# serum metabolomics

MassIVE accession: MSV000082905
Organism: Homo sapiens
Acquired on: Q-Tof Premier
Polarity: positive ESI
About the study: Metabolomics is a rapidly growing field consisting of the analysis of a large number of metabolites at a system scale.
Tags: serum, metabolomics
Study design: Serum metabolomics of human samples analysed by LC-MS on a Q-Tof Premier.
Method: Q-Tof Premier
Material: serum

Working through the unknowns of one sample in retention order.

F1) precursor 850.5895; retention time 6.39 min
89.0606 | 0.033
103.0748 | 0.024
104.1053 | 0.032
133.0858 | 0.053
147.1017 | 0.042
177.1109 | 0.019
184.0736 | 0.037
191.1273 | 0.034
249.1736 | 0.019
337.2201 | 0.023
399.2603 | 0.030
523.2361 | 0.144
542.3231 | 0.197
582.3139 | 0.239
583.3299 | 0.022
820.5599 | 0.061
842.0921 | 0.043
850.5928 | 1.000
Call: Low-mass fragments fit 89.0606 C4H9O2+.

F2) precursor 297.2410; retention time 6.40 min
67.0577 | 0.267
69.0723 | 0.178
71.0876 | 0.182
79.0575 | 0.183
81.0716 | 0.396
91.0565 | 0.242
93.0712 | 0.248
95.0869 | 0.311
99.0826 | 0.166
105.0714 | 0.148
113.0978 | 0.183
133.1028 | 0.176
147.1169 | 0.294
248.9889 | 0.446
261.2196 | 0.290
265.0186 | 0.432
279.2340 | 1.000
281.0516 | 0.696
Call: Ion formula probably C18H33O3+.

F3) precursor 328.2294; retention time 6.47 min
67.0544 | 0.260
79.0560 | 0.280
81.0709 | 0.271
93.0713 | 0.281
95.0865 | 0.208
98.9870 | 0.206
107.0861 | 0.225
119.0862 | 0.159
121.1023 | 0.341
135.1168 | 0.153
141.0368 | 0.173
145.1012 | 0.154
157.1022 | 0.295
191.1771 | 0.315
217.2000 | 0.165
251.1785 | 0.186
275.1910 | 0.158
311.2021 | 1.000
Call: Low-mass fragments fit 157.1022 C12H13+, 121.1023 C9H13+, 119.0862 C9H11+, 107.0861 C8H11+, 95.0865 C7H11+, 93.0713 C7H9+, 81.0709 C6H9+, 79.0560 C6H7+, 67.0544 C5H7+.

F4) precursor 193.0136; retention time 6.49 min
53.0420 | 0.095
55.0211 | 0.095
63.0246 | 0.019
69.0015 | 0.033
81.0348 | 0.336
91.0186 | 0.063
105.0717 | 0.035
107.0153 | 0.055
109.0295 | 0.242 = C6H5O2+
119.0129 | 0.056
133.0410 | 0.016
133.0627 | 0.014
137.0239 | 0.371 = C7H5O3+
165.0186 | 0.508 = C8H5O4+
166.0227 | 0.023
175.0064 | 0.018
178.0304 | 0.029
193.0123 | 1.000 = C9H5O5+ precursor
Call: C9H5O5+; most likely C9H4O5 as [M+H]+. No structure assigned.

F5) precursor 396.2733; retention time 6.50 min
85.0297 | 0.527 = C4H5O2+
91.0553 | 0.494 = C7H7+
105.0711 | 0.499 = C8H9+
117.0714 | 0.744 = C9H9+
119.0848 | 0.716 = C9H11+
129.0711 | 0.624 = C10H9+
131.0860 | 0.839 = C10H11+
133.1005 | 0.504 = C10H13+
141.0705 | 0.626 = C11H9+
143.0862 | 0.877 = C11H11+
145.0999 | 0.647
157.0994 | 0.691
171.1164 | 0.830 = C13H15+
175.1457 | 0.510
181.0996 | 1.000
195.1180 | 0.491 = C15H15+
215.1822 | 0.640 = C16H23+
343.2633 | 0.588
Call: Ion formula probably C22H38NO5+.

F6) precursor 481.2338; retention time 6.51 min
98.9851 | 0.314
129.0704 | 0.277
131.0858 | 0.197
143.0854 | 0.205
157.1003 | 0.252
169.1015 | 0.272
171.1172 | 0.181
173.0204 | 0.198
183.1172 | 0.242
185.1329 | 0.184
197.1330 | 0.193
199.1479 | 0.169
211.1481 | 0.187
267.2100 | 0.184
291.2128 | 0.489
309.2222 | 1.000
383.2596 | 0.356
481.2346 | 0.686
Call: Losses from the precursor: H3PO4 to 383.2596. Low-mass fragments fit 129.0704 C10H9+. Tentative formulas, best first: C25H38O7P+ (score 0.19, explains 95%).

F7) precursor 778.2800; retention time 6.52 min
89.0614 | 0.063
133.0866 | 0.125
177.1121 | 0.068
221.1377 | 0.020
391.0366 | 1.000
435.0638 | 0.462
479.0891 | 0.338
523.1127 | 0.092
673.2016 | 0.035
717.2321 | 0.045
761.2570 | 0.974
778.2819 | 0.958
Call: Losses from the precursor: NH3 to 761.2570. Low-mass fragments fit 89.0614 C4H9O2+.

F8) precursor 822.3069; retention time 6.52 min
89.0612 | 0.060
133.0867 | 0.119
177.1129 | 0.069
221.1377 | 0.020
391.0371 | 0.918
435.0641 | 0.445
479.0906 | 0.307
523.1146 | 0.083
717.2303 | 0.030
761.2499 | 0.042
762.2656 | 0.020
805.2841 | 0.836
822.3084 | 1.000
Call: Losses from the precursor: NH3 to 805.2841. Low-mass fragments fit 89.0612 C4H9O2+.

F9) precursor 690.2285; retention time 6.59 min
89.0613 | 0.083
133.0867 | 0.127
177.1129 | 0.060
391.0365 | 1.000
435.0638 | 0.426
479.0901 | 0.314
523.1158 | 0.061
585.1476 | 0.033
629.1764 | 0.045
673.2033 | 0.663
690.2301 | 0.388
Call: Losses from the precursor: NH3 to 673.2033. Low-mass fragments fit 89.0613 C4H9O2+. Tentative formulas, best first: C35H36N3O12+ (score 0.20, explains 100%); C29H40NO18+ (score 0.10, explains 100%).

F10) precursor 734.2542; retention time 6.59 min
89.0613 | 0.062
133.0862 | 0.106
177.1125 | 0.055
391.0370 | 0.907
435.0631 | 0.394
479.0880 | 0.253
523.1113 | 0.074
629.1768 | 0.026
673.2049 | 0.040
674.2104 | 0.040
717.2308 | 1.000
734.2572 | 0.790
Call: Losses from the precursor: NH3 to 717.2308. Low-mass fragments fit 89.0613 C4H9O2+. Tentative formulas, best first: C37H40N3O13+ (score 0.19, explains 94%).

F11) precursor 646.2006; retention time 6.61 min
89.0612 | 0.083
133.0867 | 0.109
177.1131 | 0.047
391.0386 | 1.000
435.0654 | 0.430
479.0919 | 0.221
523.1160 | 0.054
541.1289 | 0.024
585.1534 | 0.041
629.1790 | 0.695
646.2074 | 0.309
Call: Losses from the precursor: NH3 to 629.1790. Low-mass fragments fit 89.0612 C4H9O2+.

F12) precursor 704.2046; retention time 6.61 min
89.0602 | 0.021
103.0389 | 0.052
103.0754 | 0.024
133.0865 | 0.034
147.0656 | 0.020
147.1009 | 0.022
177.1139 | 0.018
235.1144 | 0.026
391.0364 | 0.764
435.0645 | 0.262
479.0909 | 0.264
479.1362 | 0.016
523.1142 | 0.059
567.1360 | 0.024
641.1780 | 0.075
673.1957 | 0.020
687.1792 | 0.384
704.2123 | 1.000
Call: Losses from the precursor: NH3 to 687.1792. Low-mass fragments fit 103.0389 C4H7O3+. Tentative formulas, best first: C29H38NO19+ (score 0.33, explains 98%); C35H34N3O13+ (score 0.11, explains 98%).

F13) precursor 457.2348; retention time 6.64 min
98.9853 | 0.186 = H4O4P+
117.0706 | 0.153 = C9H9+
129.0697 | 0.088 = C10H9+
131.0857 | 0.262 = C10H11+
145.1013 | 0.193 = C11H13+
159.1166 | 0.147 = C12H15+
169.1025 | 0.110 = C13H13+
173.0208 | 0.132 = C3H10O6P+
173.1337 | 0.129 = C13H17+
183.1156 | 0.092 = C7H20O3P+
187.1483 | 0.228 = C14H19+
201.1642 | 0.189 = C15H21+
243.2110 | 0.178 = C18H27+
257.2269 | 0.158 = C19H29+
267.2108 | 0.426
285.2226 | 1.000 = C20H29O+
359.2587 | 0.247 = C23H35O3+
457.2354 | 0.396 = C23H38O7P+ precursor
Call: A weak lead: LPA 20:5, C23H37O7P, [M+H]+.

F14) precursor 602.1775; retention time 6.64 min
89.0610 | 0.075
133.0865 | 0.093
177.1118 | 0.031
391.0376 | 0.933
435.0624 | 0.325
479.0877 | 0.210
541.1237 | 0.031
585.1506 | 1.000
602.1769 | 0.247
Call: Low-mass fragments fit 89.0610 C4H9O2+.

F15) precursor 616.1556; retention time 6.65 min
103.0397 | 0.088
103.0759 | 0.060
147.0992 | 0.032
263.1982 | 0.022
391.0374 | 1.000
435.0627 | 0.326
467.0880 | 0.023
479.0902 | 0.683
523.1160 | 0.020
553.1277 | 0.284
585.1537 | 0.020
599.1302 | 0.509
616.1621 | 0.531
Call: Losses from the precursor: NH3 to 599.1302. Low-mass fragments fit 103.0397 C4H7O3+. Tentative formulas, best first: C31H26N3O11+ (score 0.27, explains 88%).

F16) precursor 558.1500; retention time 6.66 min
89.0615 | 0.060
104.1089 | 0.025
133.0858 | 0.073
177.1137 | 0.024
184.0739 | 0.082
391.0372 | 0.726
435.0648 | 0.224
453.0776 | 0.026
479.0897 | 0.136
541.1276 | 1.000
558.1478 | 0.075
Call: Losses from the precursor: NH3 to 541.1276. Low-mass fragments fit 89.0615 C4H9O2+.

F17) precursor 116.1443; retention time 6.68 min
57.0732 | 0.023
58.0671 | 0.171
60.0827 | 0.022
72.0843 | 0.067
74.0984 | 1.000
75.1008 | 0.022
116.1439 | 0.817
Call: Ion formula probably C7H18N+. This scan alone may not settle the call. Some main peaks are unassigned, so the spectrum may be mixed.

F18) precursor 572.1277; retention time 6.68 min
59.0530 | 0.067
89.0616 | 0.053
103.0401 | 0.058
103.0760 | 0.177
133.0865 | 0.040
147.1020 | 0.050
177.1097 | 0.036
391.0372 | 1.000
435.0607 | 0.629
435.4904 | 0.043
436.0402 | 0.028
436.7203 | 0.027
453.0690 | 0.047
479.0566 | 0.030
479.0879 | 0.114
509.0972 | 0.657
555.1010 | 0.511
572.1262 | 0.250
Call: Losses from the precursor: NH3 to 555.1010. Tentative formulas, best first: C20H30NO16S+ (score 0.42, explains 78%); C29H22N3O10+ (score 0.21, explains 78%).

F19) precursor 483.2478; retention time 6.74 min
98.9835 | 0.467 = H4O4P+
119.0871 | 0.159 = C9H11+
129.0692 | 0.182 = C10H9+
131.0858 | 0.282 = C10H11+
141.0710 | 0.297 = C11H9+
145.1013 | 0.269 = C11H13+
155.0066 | 0.188
155.0837 | 0.188 = C5H16O3P+
157.1020 | 0.236 = C12H13+
159.1163 | 0.171 = C12H15+
169.0978 | 0.166
173.0215 | 0.300 = C3H10O6P+
185.1322 | 0.206 = C14H17+
199.1484 | 0.167 = C15H19+
311.2374 | 1.000
385.2788 | 0.791
465.2400 | 0.515 = C25H38O6P+
483.2441 | 0.363
Call: A weak lead: LPA 22:6, C25H39O7P, [M+H]+.

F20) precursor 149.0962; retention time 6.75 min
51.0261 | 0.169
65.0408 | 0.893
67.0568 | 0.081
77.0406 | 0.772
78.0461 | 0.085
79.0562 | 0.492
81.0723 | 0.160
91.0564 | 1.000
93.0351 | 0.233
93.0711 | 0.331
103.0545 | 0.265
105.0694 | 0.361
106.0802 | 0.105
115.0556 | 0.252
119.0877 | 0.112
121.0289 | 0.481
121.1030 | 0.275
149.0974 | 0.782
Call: Ion formula C10H13O+; adduct and structure open. Some main peaks are unassigned, so the spectrum may be mixed.

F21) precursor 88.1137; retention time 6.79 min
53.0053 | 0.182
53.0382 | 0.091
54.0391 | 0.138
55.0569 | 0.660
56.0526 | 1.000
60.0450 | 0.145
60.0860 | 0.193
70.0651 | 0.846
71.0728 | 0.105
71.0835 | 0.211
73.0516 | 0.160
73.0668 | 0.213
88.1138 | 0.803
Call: Not annotated.

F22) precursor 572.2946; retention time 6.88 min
88.0410 | 0.119 = C3H6NO2+
106.0505 | 0.121 = C3H8NO3+
131.0871 | 0.153 = C10H11+
145.1001 | 0.142
173.0208 | 0.172 = C3H10O6P+
215.1777 | 0.146
227.1791 | 0.102 = C17H23+
271.2411 | 0.118 = C20H31+
285.2552 | 0.088
295.2431 | 0.354
313.2549 | 0.793 = C22H33O+
369.2865 | 0.103
387.2906 | 1.000 = C25H39O3+
400.2823 | 0.201
467.2540 | 0.461
485.2649 | 0.362
554.2840 | 0.223
572.3018 | 0.450 = C28H47NO9P+ precursor
Call: A weak lead: LPS 22:5, C28H46NO9P, [M+H]+.

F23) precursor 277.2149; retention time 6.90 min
55.0585 | 0.167
67.0575 | 0.232
77.0389 | 0.409 = C6H5+
79.0563 | 0.574
81.0732 | 0.291
91.0544 | 0.542 = C7H7+
93.0703 | 1.000 = C7H9+
95.0881 | 0.190
105.0698 | 0.258 = C8H9+
107.0871 | 0.368 = C8H11+
119.0843 | 0.276
121.1034 | 0.288
133.1046 | 0.144
135.1174 | 0.394 = C10H15+
147.1172 | 0.143 = C11H15+
161.1367 | 0.159
163.1564 | 0.133
277.2130 | 0.389
Call: Ion formula C18H29O2+; adduct and structure open. This scan alone may not settle the call.

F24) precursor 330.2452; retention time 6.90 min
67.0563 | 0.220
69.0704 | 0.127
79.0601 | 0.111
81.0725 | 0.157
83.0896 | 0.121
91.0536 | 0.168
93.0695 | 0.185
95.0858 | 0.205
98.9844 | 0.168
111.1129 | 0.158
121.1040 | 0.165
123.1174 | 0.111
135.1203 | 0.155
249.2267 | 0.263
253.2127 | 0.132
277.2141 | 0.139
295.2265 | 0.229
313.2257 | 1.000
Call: Low-mass fragments fit 123.1174 C9H15+, 95.0858 C7H11+, 69.0704 C5H9+.

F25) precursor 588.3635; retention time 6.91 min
86.0984 | 0.023
104.1083 | 0.134 = C5H14NO+
125.0013 | 0.023
184.0738 | 0.459 = C5H15NO4P+
552.3437 | 0.125 = C30H51NO6P+
570.3551 | 1.000 = C30H53NO7P+
588.3657 | 0.072 = C30H55NO8P+ precursor
Call: C30H55NO8P+; most likely C30H54NO8P as [M+H]+. No structure assigned. Class: Glycerophospholipids.
